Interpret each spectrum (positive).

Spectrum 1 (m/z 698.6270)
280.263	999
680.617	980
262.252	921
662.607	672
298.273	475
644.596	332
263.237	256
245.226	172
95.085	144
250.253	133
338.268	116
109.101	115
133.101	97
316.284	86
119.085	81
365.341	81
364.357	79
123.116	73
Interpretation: C42H84NO6+; most likely C42H83NO6 as [M+H]+. No structure assigned. Elutes at 23.7 min.
Peak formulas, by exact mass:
95.085 = C7H11+
109.101 = C8H13+
119.085 = C9H11+
123.116 = C9H15+
133.101 = C10H13+
245.226 = C18H29+
250.253 = C17H32N+
262.252 = C18H32N+
263.237 = C18H31O+
280.263 = C18H34NO+
298.273 = C18H36NO2+
316.284 = C18H38NO3+
338.268 = C20H36NO3+
364.357 = C24H46NO+
365.341 = C24H45O2+
644.596 = C42H78NO3+
662.607 = C42H80NO4+
680.617 = C42H82NO5+

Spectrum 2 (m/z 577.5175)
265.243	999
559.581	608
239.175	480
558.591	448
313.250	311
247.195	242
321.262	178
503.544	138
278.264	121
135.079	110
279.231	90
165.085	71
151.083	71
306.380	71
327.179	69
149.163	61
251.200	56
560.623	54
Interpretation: The ion is C37H69O4+. A better scan would help confirm this. Elutes at 23.6 min.

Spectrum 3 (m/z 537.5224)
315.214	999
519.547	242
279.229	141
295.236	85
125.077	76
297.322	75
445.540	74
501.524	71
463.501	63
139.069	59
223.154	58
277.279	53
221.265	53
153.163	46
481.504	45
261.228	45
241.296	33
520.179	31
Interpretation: Ion formula probably C35H69O3+. A better scan would help confirm this. Much of the strong signal is not assigned to this ion. Elutes at 23.7 min.

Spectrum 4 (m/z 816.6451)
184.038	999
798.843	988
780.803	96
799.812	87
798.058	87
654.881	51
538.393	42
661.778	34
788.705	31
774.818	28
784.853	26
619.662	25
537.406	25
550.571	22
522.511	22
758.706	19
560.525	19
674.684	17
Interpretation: Ion formula probably C46H91NO8P+. Elutes at 23.7 min.
Peak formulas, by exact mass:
184.038 = C11H6NO2+

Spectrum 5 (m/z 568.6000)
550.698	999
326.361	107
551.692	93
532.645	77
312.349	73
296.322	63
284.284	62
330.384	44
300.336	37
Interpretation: Reads as inorganic or metal-containing ion. A better scan would help confirm this. Elutes at 23.4 min.

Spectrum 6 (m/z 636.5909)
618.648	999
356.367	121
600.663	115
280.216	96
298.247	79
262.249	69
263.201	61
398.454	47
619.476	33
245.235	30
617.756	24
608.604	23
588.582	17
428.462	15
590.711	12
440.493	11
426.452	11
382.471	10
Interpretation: The ion is C40H78NO4+. A better scan would help confirm this. Much of the strong signal is not assigned to this ion. Elutes at 23.5 min.

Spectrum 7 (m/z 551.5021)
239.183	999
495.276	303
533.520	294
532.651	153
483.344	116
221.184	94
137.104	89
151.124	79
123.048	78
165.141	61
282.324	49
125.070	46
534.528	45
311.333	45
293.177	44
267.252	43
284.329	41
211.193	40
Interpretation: The ion is C35H67O4+. A better scan would help confirm this. Elutes at 23.5 min.

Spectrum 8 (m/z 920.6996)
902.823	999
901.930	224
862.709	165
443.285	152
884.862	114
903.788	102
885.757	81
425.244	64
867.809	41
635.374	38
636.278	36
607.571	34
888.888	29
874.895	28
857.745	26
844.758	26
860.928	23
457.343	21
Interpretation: Ion formula probably C50H98NO13+. A better scan would help confirm this. Much of the strong signal is not assigned to this ion. Elutes at 23.5 min.

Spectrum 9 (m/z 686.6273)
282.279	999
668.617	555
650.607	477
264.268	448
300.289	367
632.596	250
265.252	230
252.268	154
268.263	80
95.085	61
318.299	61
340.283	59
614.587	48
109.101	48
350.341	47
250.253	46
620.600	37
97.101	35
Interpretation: Tentatively the lipid Cer 41:0;O5 (C41H83NO6, [M+H]+). Elutes at 23.7 min.
Peak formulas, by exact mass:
95.085 = C7H11+
109.101 = C8H13+
250.253 = C17H32N+
252.268 = C17H34N+
264.268 = C18H34N+
265.252 = C18H33O+
268.263 = C17H34NO+
282.279 = C18H36NO+
300.289 = C18H38NO2+
318.299 = C18H40NO3+
340.283 = C20H38NO3+
350.341 = C23H44NO+
614.587 = C41H76NO2+
632.596 = C41H78NO3+
650.607 = C41H80NO4+
668.617 = C41H82NO5+

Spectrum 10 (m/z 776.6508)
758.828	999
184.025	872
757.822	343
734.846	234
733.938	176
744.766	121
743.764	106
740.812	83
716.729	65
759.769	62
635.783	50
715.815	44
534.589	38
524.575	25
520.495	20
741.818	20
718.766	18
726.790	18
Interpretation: Ion formula probably C44H91NO7P+. A better scan would help confirm this. Elutes at 23.8 min.

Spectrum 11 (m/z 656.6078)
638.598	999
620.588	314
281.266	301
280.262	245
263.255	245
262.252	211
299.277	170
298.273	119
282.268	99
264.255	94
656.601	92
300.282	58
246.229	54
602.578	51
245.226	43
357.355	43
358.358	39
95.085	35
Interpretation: Ion formula probably C40H80NO5+. The selected precursor is its M+2 isotope peak. Elutes at 23.5 min.

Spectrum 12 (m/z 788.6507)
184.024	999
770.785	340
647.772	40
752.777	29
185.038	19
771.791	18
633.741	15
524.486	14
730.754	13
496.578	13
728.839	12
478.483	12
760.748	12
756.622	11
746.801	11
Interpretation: Ion formula probably C45H91NO7P+. Elutes at 23.5 min.

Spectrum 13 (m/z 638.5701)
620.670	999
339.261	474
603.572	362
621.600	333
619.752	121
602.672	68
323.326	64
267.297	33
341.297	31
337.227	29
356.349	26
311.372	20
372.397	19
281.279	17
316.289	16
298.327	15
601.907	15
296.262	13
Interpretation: Ion formula probably C39H76NO5+. Much of the strong signal is not assigned to this ion. Elutes at 23.6 min.

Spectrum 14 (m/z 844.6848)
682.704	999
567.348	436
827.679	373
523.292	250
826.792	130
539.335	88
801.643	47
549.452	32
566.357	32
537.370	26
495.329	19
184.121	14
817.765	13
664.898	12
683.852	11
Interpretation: Likely the lipid HexCer 42:1;O4 (C48H93NO10, [M+H]+). A better scan would help confirm this. Elutes at 23.6 min.
Peak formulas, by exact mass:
682.704 = C44H92NO3+
801.643 = C46H89O10+

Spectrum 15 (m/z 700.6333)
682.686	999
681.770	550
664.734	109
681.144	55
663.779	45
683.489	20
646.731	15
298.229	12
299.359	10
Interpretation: The ion is C42H84NO6+. The selected precursor is its M+2 isotope peak. Elutes at 23.6 min.

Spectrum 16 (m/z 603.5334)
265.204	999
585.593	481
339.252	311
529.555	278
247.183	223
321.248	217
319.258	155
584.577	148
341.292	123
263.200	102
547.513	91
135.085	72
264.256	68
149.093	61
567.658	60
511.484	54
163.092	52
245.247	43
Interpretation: Ion formula probably C39H71O4+. Much of the strong signal is not assigned to this ion. Elutes at 23.6 min.

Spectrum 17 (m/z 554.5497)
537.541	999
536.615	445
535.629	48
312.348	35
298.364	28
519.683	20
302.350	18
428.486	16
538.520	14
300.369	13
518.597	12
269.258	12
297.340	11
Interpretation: Ion formula probably C35H72NO3+. A better scan would help confirm this. Much of the strong signal is not assigned to this ion. Elutes at 23.7 min.

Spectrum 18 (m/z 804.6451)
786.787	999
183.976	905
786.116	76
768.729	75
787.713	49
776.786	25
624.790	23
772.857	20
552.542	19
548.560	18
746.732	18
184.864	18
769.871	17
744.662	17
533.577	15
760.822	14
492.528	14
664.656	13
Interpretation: Ion formula probably C45H91NO8P+. Elutes at 23.8 min.

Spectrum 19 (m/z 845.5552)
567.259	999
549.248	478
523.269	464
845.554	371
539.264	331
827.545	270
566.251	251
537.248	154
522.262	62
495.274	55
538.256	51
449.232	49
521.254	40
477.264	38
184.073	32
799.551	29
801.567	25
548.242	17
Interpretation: C53H73N4O5+; most likely C53H72N4O5 as [M+H]+. No structure assigned. Elutes at 23.5 min.
Peak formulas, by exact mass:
495.274 = C31H35N4O2+
521.254 = C32H33N4O3+
522.262 = C34H36NO4+
523.269 = C32H35N4O3+
537.248 = C32H33N4O4+
538.256 = C34H36NO5+
539.264 = C32H35N4O4+
549.248 = C33H33N4O4+
566.251 = C33H34N4O5+•
567.259 = C33H35N4O5+
827.545 = C53H71N4O4+
845.554 = C53H73N4O5+ precursor

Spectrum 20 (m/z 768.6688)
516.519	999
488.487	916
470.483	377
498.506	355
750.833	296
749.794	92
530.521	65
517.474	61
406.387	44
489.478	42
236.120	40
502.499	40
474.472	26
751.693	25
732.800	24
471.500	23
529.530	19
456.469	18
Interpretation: The ion is C46H90NO7+. A better scan would help confirm this. Elutes at 23.4 min.

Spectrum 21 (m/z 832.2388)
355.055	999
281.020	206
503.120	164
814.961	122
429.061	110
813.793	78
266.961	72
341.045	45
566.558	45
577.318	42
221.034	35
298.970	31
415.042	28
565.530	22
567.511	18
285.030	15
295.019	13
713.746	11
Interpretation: Reads as siloxane background ion. A better scan would help confirm this. Elutes at 23.8 min.

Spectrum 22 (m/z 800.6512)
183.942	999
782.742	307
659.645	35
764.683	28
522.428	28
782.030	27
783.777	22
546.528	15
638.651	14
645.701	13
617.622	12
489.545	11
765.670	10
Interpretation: Ion formula probably C46H91NO7P+. A better scan would help confirm this. Much of the strong signal is not assigned to this ion. Elutes at 23.6 min.

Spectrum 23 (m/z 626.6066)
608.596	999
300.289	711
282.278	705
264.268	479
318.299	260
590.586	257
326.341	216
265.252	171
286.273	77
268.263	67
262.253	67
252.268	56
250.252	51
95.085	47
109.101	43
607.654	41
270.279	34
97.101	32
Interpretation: Tentatively the lipid Cer 39:0;O3 (C39H79NO4, [M+H]+). Elutes at 23.7 min.
Peak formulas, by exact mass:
95.085 = C7H11+
109.101 = C8H13+
250.252 = C17H32N+
252.268 = C17H34N+
262.253 = C18H32N+
264.268 = C18H34N+
265.252 = C18H33O+
268.263 = C17H34NO+
282.278 = C18H36NO+
286.273 = C17H36NO2+
300.289 = C18H38NO2+
318.299 = C18H40NO3+
326.341 = C21H44NO+
590.586 = C39H76NO2+
608.596 = C39H78NO3+

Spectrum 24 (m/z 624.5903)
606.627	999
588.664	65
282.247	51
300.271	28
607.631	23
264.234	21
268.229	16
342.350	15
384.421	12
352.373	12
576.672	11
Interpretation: Ion formula probably C39H78NO4+. Elutes at 23.5 min.

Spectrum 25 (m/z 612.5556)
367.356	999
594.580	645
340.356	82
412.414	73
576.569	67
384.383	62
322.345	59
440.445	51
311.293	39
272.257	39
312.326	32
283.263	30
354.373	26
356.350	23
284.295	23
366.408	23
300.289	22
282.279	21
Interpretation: Reads as inorganic or metal-containing ion. A better scan would help confirm this. Elutes at 23.6 min.

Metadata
Source given for the study: soil microbial community
Acquired on: LTQ Orbitrap Velos Pro
Study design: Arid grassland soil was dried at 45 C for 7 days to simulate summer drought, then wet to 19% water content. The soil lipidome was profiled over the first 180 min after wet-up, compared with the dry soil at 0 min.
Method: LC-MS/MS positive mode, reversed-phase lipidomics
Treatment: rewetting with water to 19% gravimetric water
Time: 180 min after wet-up
Material: arid grassland soil
Data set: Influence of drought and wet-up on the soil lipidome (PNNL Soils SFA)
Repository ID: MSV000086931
